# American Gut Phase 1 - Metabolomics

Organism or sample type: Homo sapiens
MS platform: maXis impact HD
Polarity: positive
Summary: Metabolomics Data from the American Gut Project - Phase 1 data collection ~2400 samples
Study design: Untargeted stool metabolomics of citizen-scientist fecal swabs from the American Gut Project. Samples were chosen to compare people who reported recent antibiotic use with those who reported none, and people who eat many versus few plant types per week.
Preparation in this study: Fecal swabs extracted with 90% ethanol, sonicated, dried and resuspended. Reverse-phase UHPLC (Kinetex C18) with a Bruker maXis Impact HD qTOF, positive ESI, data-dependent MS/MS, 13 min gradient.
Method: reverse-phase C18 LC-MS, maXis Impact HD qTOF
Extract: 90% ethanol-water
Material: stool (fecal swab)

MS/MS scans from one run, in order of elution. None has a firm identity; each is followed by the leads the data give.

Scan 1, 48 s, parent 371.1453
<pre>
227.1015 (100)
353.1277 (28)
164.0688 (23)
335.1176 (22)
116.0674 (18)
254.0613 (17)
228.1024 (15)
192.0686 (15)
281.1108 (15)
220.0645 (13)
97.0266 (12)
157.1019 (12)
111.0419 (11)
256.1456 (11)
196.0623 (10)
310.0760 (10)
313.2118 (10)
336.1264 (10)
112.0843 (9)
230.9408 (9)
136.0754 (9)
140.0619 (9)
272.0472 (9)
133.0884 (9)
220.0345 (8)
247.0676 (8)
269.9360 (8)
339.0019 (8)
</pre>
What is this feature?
Small ions: 136.0754 C8H10NO+.

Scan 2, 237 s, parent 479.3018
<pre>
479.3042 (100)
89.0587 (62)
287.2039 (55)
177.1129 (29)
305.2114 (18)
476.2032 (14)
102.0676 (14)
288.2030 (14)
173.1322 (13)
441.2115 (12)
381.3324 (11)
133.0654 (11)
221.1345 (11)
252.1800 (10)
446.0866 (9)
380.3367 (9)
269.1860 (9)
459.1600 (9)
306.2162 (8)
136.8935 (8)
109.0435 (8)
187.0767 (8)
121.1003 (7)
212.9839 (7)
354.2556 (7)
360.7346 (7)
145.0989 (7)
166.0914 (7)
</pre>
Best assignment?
Tentative composition C27H44NO4S+. What was isolated is the M+1 isotope of that ion.

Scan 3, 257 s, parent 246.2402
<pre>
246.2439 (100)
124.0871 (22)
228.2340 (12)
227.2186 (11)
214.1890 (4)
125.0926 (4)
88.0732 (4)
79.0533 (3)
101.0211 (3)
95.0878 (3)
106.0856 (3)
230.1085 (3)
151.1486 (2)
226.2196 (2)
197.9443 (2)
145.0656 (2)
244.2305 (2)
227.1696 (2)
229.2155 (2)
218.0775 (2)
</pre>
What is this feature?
Small ions: 106.0856 C4H12NO2+.

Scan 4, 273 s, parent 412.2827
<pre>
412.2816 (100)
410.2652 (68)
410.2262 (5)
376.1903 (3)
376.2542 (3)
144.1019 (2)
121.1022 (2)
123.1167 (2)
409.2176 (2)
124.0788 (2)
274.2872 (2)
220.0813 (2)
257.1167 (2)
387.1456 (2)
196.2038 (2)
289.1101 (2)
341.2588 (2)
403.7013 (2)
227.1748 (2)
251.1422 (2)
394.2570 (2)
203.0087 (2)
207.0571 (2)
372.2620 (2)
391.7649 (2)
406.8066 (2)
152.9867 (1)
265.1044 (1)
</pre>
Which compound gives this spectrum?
Candidate ion formulas, none certain: C19H43NO6P+ (score 0.16, explains 35%); C26H38NO3+ (score 0.09, explains 39%).

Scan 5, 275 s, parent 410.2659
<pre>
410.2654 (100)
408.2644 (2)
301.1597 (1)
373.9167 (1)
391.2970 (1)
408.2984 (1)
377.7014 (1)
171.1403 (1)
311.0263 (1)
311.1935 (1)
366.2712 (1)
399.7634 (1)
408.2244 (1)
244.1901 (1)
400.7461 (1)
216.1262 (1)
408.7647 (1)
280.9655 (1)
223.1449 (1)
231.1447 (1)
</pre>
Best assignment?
Tentative composition C24H37NNaO3+. This ion alone may not settle the call.

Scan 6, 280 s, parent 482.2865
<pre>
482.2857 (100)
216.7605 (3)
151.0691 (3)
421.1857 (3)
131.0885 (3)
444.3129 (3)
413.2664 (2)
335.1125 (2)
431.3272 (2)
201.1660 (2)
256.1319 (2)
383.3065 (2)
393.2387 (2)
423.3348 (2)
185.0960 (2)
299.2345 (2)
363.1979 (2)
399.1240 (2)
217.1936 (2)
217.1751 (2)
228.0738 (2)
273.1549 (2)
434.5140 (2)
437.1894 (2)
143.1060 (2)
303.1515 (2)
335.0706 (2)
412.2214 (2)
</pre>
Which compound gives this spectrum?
Tentative composition C27H41NNaO5+. This ion alone may not settle the call.

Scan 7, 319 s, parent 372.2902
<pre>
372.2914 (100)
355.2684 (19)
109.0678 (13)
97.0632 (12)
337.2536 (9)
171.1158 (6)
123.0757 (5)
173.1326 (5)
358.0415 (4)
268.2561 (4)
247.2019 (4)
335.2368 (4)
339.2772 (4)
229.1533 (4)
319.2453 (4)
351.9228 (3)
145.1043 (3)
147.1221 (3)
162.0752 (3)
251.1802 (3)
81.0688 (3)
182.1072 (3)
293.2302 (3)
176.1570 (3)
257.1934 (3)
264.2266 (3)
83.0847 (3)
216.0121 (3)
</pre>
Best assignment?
Small ions: 173.1326 C13H17+, 171.1158 C13H15+, 83.0847 C6H11+, 81.0688 C6H9+.

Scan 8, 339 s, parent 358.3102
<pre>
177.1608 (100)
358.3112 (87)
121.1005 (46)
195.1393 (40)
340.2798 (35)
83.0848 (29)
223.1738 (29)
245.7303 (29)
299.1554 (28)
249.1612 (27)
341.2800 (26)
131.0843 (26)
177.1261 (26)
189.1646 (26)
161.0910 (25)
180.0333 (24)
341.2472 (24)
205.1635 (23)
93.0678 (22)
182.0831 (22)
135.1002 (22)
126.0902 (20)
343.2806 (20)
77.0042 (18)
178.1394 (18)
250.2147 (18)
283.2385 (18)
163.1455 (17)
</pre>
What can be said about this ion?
Tentative composition C24H40NO+. This ion alone may not settle the call.

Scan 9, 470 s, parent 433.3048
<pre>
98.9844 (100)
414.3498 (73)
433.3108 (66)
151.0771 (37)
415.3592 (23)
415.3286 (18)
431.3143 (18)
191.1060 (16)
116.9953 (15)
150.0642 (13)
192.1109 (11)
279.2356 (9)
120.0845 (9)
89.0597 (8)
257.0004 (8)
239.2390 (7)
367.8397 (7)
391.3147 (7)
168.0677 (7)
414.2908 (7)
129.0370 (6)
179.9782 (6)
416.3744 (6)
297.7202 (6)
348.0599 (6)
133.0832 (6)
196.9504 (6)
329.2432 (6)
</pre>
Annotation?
Small ions: 89.0597 C4H9O2+.

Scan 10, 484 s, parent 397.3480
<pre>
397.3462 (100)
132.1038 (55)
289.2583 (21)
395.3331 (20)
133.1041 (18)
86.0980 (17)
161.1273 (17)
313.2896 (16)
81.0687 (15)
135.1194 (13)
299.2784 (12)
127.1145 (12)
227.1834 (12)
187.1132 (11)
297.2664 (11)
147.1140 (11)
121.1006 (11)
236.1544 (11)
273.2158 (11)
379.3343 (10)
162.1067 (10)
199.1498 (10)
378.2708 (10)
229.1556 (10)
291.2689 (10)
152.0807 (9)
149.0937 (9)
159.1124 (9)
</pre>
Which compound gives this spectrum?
Small ions: 159.1124 C7H15N2O2+, 152.0807 C7H10N3O+, 121.1006 C9H13+.

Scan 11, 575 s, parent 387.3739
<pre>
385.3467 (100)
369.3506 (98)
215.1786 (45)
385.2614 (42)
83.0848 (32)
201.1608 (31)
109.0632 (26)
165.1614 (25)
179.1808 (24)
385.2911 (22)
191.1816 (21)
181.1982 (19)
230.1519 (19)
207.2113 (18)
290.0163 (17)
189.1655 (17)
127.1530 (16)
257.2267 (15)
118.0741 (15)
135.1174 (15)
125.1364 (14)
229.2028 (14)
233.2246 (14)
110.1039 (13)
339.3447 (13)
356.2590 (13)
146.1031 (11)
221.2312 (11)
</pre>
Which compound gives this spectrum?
Small ions: 83.0848 C6H11+.

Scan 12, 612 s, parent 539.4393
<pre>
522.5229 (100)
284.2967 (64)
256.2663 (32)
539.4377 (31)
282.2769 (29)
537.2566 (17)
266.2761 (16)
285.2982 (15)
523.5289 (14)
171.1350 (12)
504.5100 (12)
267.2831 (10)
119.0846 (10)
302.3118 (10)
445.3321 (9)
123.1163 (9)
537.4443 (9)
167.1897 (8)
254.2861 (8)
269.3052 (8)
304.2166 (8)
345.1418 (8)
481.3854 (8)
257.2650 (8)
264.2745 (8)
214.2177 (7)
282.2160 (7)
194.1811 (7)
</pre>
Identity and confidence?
Small ions: 123.1163 C9H15+, 119.0846 C9H11+.

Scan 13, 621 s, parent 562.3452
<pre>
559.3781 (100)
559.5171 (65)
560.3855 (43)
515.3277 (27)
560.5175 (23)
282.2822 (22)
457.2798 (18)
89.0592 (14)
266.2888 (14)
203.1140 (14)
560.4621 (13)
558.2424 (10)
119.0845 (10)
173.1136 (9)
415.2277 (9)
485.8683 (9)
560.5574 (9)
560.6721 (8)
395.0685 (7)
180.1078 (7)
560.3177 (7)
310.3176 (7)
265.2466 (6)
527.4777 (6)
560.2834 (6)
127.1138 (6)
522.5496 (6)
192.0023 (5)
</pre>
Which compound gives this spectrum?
Small ions: 119.0845 C9H11+, 89.0592 C4H9O2+.
